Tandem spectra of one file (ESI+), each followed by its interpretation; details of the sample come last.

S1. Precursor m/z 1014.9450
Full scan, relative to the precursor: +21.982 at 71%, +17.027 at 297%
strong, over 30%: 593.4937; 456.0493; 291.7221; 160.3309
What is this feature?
Ion formula probably C65H124NO6+. This scan alone may not settle the call. Some main peaks are unassigned, so the spectrum may be mixed. Observed at 21.7 min. Energy setting: 30.

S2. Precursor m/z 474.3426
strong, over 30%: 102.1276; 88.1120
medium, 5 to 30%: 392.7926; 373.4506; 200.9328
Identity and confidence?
Tentative formulas, best first: C25H48NO7+, score 0.24. Small ions: 102.1276 C6H16N+, 88.1120 C5H14N+. Observed at 20.6 min. Energy setting: 30.

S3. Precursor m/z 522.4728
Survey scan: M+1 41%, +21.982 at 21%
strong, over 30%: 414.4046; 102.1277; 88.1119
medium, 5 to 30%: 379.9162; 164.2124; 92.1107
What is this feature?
Small ions: 102.1277 C6H16N+, 88.1119 C5H14N+. Observed at 21.8 min. Energy setting: 30.

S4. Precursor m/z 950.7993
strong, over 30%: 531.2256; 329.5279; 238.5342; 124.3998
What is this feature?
Ion formula probably C61H106NO6+. The selected precursor is its M+2 isotope peak. Observed at 20.6 min. Energy setting: 30.

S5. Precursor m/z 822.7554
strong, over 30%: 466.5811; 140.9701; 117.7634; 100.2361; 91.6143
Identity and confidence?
Ion formula probably C51H100NO6+. This scan alone may not settle the call. Some main peaks are unassigned, so the spectrum may be mixed. Observed at 21.2 min. Energy setting: 30.

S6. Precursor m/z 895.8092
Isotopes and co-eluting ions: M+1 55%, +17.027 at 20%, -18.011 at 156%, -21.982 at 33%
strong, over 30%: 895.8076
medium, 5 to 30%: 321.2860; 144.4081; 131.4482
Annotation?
Ion formula probably C57H108NaO5+. Another ion of the same compound would help confirm this. Observed at 21.8 min. Energy setting: 30.

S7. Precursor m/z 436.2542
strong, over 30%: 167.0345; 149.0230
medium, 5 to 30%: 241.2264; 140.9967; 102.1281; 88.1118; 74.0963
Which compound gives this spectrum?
Small ions: 88.1118 C5H14N+, 74.0963 C4H12N+. The spectrum may be mixed. Observed at 20.6 min. Energy setting: 30.

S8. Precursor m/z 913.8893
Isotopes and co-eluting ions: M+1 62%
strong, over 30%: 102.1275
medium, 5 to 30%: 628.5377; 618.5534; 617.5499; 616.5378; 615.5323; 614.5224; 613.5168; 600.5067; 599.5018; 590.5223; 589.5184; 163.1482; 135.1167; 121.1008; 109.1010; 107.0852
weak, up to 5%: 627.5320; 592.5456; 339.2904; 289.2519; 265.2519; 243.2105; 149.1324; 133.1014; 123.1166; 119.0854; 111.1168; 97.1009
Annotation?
Small ions: 135.1167 C10H15+, 121.1008 C9H13+, 109.1010 C8H13+, 107.0852 C8H11+, 102.1275 C6H16N+. Observed at 21.0 min. Energy setting: 30.

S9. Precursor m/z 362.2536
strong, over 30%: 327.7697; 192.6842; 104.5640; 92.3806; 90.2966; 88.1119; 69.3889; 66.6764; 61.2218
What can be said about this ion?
Ion formula probably C18H36NO6+. Another ion of the same compound would help confirm this. Some main peaks are unassigned, so the spectrum may be mixed. The spectrum may be mixed. Observed at 20.9 min. Energy setting: 30.

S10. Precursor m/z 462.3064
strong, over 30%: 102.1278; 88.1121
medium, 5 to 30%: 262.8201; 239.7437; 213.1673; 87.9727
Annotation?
Tentative formulas, best first: C23H44NO8+, score 0.25. Small ions: 102.1278 C6H16N+, 88.1121 C5H14N+. Observed at 21.1 min. Energy setting: 30.

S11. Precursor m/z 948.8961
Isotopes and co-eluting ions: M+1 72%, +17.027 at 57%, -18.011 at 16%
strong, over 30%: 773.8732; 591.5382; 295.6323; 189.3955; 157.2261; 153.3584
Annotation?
Composition C60H118NO6+; not identified further. This scan alone may not settle the call. Some main peaks are unassigned, so the spectrum may be mixed. Observed at 21.9 min. Energy setting: 30.

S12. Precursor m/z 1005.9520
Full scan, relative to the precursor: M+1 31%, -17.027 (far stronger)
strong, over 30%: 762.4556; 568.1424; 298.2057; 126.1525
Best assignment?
Ion formula probably C63H125N2O6+. Another ion of the same compound would help confirm this. Some main peaks are unassigned, so the spectrum may be mixed. Observed at 21.5 min. Energy setting: 30.

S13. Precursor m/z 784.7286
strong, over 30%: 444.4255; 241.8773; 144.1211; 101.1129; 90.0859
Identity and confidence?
Ion formula probably C48H96NO6+. The selected precursor is its M+2 isotope peak. Observed at 20.9 min. Energy setting: 30.

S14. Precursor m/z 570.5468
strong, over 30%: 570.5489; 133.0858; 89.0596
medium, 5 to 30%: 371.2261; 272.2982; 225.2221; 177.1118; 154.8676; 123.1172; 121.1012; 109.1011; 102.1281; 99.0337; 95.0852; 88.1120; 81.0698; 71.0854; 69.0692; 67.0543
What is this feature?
Small ions: 133.0858 C6H13O3+, 95.0852 C7H11+, 89.0596 C4H9O2+, 81.0698 C6H9+, 67.0543 C5H7+. Commonly read as 133.0858 (polyethylene glycol unit), 89.0596 (polyethylene glycol unit), though other structures fit. The spectrum may be mixed. Observed at 21.0 min. Energy setting: 30.

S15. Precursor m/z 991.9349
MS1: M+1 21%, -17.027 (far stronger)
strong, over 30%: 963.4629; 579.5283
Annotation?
Ion formula probably C62H123N2O6+. Another ion of the same compound would help confirm this. Observed at 21.3 min. Energy setting: 30.

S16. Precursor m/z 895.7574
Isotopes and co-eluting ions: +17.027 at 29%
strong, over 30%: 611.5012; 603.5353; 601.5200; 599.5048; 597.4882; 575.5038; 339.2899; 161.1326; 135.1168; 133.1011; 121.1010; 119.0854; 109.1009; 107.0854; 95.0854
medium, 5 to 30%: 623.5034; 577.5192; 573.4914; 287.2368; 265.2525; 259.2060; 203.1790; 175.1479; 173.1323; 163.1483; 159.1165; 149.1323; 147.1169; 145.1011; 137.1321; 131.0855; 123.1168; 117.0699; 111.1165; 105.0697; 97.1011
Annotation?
Composition C57H100NO6+; not identified further. The selected precursor is its M+1 isotope peak. Observed at 20.6 min. Energy setting: 30.

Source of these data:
Source: Caenorhabditis elegans
Instrument: Thermo Orbitrap ID-X Tribrid
Sample: medium: NGM plates with OP50, 51 mM NaCl; time: day 1 adult; material: whole worms (day 1 adults); method: positive mode lipidomics, C18; genotype: osm-8(dr170) mutant; chromatography: Reversed phase; Thermo Accucore Vanquish C18+ UHPLC (100 x 2.1mm, 1.5um)
Study: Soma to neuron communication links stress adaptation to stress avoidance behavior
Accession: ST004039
